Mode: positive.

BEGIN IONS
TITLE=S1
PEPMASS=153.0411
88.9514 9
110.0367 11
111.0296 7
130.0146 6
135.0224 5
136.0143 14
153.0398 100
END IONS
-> Tentative composition C5H5N4O2+. A better scan would help confirm this. Eluted at 0.6 min.

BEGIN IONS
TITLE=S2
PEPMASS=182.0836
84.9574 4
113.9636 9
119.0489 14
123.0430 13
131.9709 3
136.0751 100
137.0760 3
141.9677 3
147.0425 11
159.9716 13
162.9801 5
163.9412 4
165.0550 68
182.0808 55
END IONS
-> No formula scored well. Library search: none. Eluted at 0.6 min.

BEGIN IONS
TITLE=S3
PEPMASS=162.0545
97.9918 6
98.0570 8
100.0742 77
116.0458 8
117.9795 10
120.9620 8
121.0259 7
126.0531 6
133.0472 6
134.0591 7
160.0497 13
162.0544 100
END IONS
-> The ion is C9H8NO2+. A better scan would help confirm this. Eluted at 0.9 min.

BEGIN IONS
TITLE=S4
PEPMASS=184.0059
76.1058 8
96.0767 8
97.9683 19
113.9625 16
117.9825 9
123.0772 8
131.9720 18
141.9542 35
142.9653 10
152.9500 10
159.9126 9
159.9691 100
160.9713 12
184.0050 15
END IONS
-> Likely inorganic or metal-containing ion. Eluted at 1.4 min.

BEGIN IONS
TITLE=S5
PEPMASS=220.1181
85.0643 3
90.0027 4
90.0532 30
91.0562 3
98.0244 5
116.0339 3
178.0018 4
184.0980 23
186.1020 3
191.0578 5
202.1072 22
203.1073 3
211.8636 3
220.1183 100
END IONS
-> The ion is C9H18NO5+. A better scan would help confirm this. Eluted at 1.7 min.

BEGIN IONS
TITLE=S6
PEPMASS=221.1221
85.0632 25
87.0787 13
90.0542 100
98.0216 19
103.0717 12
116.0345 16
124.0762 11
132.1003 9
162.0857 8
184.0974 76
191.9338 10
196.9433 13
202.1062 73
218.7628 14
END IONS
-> Fragments with one fitting formula: 90.0542 C3H8NO2+. No formula scored well. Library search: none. Eluted at 1.8 min.

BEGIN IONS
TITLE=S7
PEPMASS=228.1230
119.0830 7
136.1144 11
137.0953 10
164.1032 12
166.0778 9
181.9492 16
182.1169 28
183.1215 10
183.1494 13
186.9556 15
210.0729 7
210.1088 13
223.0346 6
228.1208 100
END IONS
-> The ion is C11H18NO4+. Eluted at 2.1 min.

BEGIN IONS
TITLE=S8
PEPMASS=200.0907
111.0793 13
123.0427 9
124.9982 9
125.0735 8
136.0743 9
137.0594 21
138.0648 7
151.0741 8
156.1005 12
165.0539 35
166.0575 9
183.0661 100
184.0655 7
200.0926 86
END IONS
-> Neutral losses: H2O + NH3 to 165.0539, CO2 to 156.1005. Fragments with one fitting formula: 137.0594 C8H9O2+. No formula scored well. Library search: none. Eluted at 2.2 min.

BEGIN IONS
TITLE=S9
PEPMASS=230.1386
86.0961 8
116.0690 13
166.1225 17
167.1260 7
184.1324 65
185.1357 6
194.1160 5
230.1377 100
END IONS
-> C11H20NO4+; most likely C11H19NO4 as [M+H]+. No structure assigned. Class: Carboxylic acids and derivatives. A better scan would help confirm this. Eluted at 2.2 min.
Peak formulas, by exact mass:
- 86.0961 C5H12N+
- 166.1225 C10H16NO+ (loss of CH2O2 + H2O)
- 184.1324 C10H18NO2+ (loss of CH2O2)
- 194.1160 C11H16NO2+ (loss of 2 H2O)
- 230.1377 C11H20NO4+ (precursor)
Structure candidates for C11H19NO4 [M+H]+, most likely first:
- 1-(5-carboxypentyl)pyrrolidine-2-carboxylic acid, O=C(O)CCCCCN1CCCC1C(=O)O, p=0.44
- CC(C)CC(C(=O)O)N1CCCC1C(=O)O, p=0.04
- none of these, p=0.52

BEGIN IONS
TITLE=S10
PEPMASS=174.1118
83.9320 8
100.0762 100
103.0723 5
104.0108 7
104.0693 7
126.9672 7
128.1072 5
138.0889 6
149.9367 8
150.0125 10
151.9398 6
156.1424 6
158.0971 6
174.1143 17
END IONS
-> C8H16NO3+; most likely C8H15NO3 as [M+H]+. No structure assigned. A better scan would help confirm this. Eluted at 2.2 min.
Peak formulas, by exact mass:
- 100.0762 C5H10NO+ (loss of C3H6O2)
- 104.0693 C4H10NO2+ (loss of C4H6O)
- 128.1072 C7H14NO+ (loss of CH2O2)

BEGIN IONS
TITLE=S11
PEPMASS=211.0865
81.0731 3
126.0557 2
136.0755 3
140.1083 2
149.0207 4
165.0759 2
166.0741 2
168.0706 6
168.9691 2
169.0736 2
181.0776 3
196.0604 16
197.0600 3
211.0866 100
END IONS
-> Tentative composition C13H11N2O+. Eluted at 2.3 min.

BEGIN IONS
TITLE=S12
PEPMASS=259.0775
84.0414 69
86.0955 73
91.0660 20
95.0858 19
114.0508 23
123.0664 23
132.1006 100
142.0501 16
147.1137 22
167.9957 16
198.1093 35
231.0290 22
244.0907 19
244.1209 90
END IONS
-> No formula scored well. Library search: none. Eluted at 2.3 min.

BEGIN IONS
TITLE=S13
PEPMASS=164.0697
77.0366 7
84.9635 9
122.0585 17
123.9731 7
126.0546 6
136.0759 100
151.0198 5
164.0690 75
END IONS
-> Tentative composition C9H10NO2+. A better scan would help confirm this. Eluted at 2.4 min.
Peak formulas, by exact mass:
- 126.0546 C6H8NO2+ (loss of C3H2)
- 136.0759 C8H10NO+ (loss of CO)
- 164.0690 C9H10NO2+ (precursor)

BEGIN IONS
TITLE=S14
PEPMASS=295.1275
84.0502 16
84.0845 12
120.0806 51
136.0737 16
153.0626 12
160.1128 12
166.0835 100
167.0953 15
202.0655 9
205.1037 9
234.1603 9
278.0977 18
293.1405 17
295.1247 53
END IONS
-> Neutral losses: C5H7NO3 to 166.0835. Fragments with one fitting formula: 120.0806 C8H10N+. Commonly read as 120.0806 (phenylalanine immonium), though other structures fit. No formula scored well. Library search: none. Eluted at 2.4 min.

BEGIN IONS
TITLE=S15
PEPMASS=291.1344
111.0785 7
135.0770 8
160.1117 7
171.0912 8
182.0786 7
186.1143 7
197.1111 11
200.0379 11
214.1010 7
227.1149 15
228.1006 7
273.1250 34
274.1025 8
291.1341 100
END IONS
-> Tentative composition C15H19N2O4+. A better scan would help confirm this. Eluted at 2.4 min.

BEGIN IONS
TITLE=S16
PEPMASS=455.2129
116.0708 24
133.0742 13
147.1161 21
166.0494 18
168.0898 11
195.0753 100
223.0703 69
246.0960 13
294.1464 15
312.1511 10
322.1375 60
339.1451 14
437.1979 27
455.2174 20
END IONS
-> Fragments with one fitting formula: 147.1161 C11H15+. No formula scored well. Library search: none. Eluted at 2.4 min.

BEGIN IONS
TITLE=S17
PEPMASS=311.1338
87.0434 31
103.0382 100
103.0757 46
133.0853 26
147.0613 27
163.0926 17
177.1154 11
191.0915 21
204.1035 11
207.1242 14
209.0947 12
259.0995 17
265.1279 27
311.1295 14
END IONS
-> Tentative composition C12H23O9+. A better scan would help confirm this. Eluted at 2.5 min.
Peak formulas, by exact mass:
- 87.0434 C4H7O2+
- 103.0382 C4H7O3+
- 103.0757 C5H11O2+
- 133.0853 C6H13O3+
- 191.0915 C8H15O5+
- 265.1279 C11H21O7+ (loss of CH2O2)
- 311.1295 C12H23O9+ (precursor)

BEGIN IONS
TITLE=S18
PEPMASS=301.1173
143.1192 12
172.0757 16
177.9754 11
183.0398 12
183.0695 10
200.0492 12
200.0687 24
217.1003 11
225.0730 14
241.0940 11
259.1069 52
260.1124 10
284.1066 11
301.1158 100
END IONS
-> Tentative composition C16H17N2O4+. A better scan would help confirm this. Eluted at 2.6 min.

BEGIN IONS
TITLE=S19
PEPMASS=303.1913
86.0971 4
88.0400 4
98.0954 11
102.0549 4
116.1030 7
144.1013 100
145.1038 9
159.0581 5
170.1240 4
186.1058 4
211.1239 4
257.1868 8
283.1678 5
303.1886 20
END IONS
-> C14H27N2O5+; most likely C14H26N2O5 as [M+H]+. No structure assigned. Class: Carboxylic acids and derivatives. Eluted at 2.7 min.
Peak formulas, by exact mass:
- 98.0954 C6H12N+
- 144.1013 C7H14NO2+
- 303.1886 C14H27N2O5+ (precursor)

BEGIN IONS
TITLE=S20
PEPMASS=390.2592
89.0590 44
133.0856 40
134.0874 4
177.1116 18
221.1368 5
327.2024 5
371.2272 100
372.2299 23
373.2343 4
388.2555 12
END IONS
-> Fragments with one fitting formula: 133.0856 C6H13O3+, 89.0590 C4H9O2+. Commonly read as 133.0856 (polyethylene glycol unit), 89.0590 (polyethylene glycol unit), though other structures fit. No formula scored well. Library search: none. Eluted at 2.7 min.

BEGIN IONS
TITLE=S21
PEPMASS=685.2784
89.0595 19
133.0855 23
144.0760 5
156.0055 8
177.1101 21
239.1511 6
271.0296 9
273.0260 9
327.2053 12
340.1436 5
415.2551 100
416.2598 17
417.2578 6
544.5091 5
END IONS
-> Fragments with one fitting formula: 133.0855 C6H13O3+, 89.0595 C4H9O2+. Commonly read as 133.0855 (polyethylene glycol unit), 89.0595 (polyethylene glycol unit), though other structures fit. No formula scored well. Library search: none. Eluted at 2.8 min.

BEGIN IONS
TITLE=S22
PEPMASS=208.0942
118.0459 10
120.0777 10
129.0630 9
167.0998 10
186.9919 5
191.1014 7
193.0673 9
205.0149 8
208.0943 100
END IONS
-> Tentative composition C9H15NNaO3+. This ion alone may not settle the call. Eluted at 2.9 min.

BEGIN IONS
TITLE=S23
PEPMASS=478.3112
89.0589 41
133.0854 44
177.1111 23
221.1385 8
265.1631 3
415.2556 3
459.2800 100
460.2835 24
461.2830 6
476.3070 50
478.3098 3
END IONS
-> Fragments with one fitting formula: 133.0854 C6H13O3+, 89.0589 C4H9O2+. Commonly read as 133.0854 (polyethylene glycol unit), 89.0589 (polyethylene glycol unit), though other structures fit. No formula scored well. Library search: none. Eluted at 2.9 min.

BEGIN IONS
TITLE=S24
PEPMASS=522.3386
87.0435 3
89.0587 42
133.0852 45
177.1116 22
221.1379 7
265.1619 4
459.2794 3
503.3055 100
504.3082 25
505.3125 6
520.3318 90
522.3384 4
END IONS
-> [M+NH4]+ of C22H46O12; a weak lead is undecaethylene glycol, OCCOCCOCCOCCOCCOCCOCCOCCOCCOCCOCCO or something close to it. What was isolated is the M+2 isotope of that ion. Eluted at 3.0 min.

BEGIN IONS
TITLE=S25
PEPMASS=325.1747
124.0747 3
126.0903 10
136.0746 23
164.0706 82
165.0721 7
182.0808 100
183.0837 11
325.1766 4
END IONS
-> Tentative composition C16H25N2O5+. This spectrum alone may not be enough to confirm it. Eluted at 3.0 min.
Peak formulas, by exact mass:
- 126.0903 C7H12NO+
- 136.0746 C8H10NO+
- 164.0706 C9H10NO2+
- 182.0808 C9H12NO3+
- 325.1766 C16H25N2O5+ (precursor)

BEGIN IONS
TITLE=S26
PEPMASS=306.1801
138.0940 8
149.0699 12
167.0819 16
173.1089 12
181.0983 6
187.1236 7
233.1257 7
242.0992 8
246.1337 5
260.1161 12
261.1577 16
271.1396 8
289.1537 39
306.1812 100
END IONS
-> Tentative composition C16H24N3O3+. A better scan would help confirm this. Eluted at 3.1 min.

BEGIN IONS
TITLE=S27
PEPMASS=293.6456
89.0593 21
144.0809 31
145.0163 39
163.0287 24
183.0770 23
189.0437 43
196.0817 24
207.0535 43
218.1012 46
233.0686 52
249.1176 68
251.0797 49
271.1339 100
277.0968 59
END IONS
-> Fragments with one fitting formula: 89.0593 C4H9O2+. Commonly read as 89.0593 (polyethylene glycol unit), though other structures fit. No formula scored well. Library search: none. Eluted at 3.1 min.

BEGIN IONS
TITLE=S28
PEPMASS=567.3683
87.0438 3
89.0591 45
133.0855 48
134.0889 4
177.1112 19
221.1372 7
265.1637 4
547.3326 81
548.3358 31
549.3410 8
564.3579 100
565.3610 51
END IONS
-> Fragments with one fitting formula: 133.0855 C6H13O3+, 89.0591 C4H9O2+. Commonly read as 133.0855 (polyethylene glycol unit), 89.0591 (polyethylene glycol unit), though other structures fit. No formula scored well. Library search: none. Eluted at 3.1 min.

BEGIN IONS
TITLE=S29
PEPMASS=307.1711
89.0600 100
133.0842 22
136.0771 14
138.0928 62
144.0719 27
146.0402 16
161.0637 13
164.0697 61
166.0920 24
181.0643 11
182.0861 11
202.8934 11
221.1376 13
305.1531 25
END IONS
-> No formula scored well. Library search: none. Eluted at 3.2 min.

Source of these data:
Species: Homo sapiens
Instrument: maXis
Study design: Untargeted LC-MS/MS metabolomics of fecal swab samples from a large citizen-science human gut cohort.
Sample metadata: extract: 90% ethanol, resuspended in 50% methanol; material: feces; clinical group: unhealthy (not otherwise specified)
Data set: AmericanGut3K dataset
Accession: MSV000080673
